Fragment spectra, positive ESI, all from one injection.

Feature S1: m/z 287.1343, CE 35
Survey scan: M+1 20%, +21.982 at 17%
92.005(0.099)
103.853(0.110)
141.065(0.257) = C6H9N2O2+
159.077(0.116) = C6H11N2O3+
173.153(0.119)
229.809(0.123)
270.107(0.146) = C11H16N3O5+ (loss of NH3)
287.134(1.000) = C11H19N4O5+ precursor
Tentative composition C11H19N4O5+. A better scan would help confirm this. Estimated probability 0.81. It comes off at 10.7 min.
Structure candidates for C11H18N4O5 [M+H]+, most likely first: 13% CN1CCN(C(=O)NC(CCC(N)=O)C(=O)O)CC1=O; 87% none of these

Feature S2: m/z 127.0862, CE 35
50.717(0.138)
60.400(0.132)
85.076(1.000) = C4H9N2+ (loss of C2H2O)
86.760(0.116)
107.731(0.118)
121.092(0.107)
C6H11N2O+; most likely C6H10N2O as [M+H]+. No structure assigned. A better scan would help confirm this. Estimated probability 0.83. The spectrum may be mixed. It comes off at 10.7 min.

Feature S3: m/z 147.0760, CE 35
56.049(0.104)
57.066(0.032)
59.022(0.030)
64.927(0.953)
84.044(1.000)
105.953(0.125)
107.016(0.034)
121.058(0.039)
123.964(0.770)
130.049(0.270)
Likely Glutamine, NC(=O)CCC(N)C(=O)O (C5H10N2O3, [M+H]+). Much of the strong signal is not assigned to this ion. The spectrum may be mixed. It comes off at 10.7 min.

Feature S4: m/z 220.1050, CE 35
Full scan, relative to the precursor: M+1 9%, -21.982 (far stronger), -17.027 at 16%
56.892(0.223)
71.093(0.196)
108.958(0.177)
117.042(0.205) = C5H6N2Na+
133.037(1.000) = C5H6N2NaO+ (loss of C4H9NO)
146.068(0.989) = C6H9N3Na+ (loss of C3H6O2)
161.092(0.374)
220.105(0.341) = C9H15N3NaO2+ precursor
Tentatively Hercynine, C[N+](C)(C)C(Cc1cnc[nH]1)C(=O)[O-] (C9H15N3O2, [M+Na]+). Estimated probability 0.56. It comes off at 10.7 min.
Structure candidates for C9H15N3O2 [M+Na]+, most likely first: 56% Hercynine, C[N+](C)(C)C(Cc1cnc[nH]1)C(=O)[O-]; 44% none of these

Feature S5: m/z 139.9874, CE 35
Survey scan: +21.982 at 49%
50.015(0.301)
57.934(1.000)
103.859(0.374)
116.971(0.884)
Reads as inorganic or metal-containing ion. Estimated probability 0.65. It comes off at 10.7 min.

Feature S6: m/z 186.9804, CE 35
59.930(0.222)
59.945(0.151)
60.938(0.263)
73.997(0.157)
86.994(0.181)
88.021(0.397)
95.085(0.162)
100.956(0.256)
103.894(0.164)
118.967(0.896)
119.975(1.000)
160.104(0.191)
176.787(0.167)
Reads as inorganic or metal-containing ion. Estimated probability 0.80. The spectrum may be mixed. It comes off at 10.8 min.

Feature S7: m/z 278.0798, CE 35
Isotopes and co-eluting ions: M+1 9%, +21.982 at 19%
60.081(0.348) = C3H10N+
95.060(1.000) = C5H7N2+
132.842(0.258)
137.827(0.259)
139.056(0.277)
154.134(0.638) = C8H16N3+
198.123(0.316) = C9H16N3O2+ (loss of SO3)
252.200(0.248)
278.080(0.729) = C9H16N3O5S+ precursor
C9H16N3O5S+; most likely C9H16N3O5S as [M]+. No structure assigned. Estimated probability 0.88. It comes off at 10.8 min.
Structure candidates, most likely first: 15% C[N+](C)(C)C(Cc1cnc(S(=O)(=O)O)[nH]1)C(=O)[O-] as [M]+; 9% C[N+](C)(C)C(Cc1cn(S(=O)(=O)O)cn1)C(=O)O as [M]+ (in silico); 76% none of these

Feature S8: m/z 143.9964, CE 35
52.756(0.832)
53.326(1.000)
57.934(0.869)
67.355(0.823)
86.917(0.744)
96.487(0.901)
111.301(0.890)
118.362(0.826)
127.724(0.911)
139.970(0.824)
Reads as inorganic or metal-containing ion. A better scan would help confirm this. Estimated probability 0.78. The spectrum may be mixed. It comes off at 10.8 min.

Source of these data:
Species: Homo sapiens
Instrument: Obitrap ID-X Tribrid
Study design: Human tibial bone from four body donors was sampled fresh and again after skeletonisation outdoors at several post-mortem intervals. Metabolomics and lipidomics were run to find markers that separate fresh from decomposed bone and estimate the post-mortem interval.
Method: HILIC, positive ESI, metabolomics
Clinical group: deceased body donor
Decomposition stage: Skeletonised
Time: 219 days post-mortem
Material: tibial bone
Data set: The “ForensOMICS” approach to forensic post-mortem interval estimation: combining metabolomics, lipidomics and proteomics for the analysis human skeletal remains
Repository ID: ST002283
